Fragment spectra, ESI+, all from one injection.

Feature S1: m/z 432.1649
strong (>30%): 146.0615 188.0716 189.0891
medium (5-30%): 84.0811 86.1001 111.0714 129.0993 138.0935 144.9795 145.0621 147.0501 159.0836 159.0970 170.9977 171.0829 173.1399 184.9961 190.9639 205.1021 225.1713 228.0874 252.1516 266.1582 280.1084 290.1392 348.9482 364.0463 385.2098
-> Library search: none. No formula scored well. Fragments with one fitting formula: 84.0811 C5H10N+. Retention time: 2.1 min.

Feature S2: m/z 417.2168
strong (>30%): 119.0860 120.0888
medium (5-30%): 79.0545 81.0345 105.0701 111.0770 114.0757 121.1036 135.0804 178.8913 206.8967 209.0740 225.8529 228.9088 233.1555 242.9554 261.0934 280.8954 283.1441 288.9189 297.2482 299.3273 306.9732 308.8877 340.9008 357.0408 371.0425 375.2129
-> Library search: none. Ranked ion formulas (unconfirmed): C26H29N2O3+ (31% of fragment height). Fragments with one fitting formula: 119.0860 C9H11+, 105.0701 C8H9+, 81.0345 C5H5O+, 79.0545 C6H7+. Retention time: 5.6 min.

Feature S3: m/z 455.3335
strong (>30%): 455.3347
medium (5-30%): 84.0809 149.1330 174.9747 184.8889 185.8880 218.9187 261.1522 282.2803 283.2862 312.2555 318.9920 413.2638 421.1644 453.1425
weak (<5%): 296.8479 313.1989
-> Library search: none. No formula scored well. Fragments with one fitting formula: 149.1330 C11H17+, 84.0809 C5H10N+. Retention time: 6.7 min.

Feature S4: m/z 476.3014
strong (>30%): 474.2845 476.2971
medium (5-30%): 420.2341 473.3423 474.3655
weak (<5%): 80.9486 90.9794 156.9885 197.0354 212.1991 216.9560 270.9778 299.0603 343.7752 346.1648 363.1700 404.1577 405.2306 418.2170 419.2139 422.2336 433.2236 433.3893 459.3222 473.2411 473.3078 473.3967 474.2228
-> Best ion formula, uncertain: C25H43NNaO6+. A better scan would help confirm this. Retention time: 6.8 min.

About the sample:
Species: Gardnerella vaginalis
MS platform: maXis
Preparation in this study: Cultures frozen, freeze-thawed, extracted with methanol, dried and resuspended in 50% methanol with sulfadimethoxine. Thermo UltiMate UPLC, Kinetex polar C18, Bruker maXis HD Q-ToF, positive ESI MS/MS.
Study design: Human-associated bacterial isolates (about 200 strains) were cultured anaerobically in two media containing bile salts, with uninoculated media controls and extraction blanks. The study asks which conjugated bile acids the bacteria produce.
Material: bacterial culture
Medium: fecal culture medium with bile salts
Extract: methanol
Time: 72 h anaerobic incubation
Strain: Gardnerella vaginalis JCP8066
Method: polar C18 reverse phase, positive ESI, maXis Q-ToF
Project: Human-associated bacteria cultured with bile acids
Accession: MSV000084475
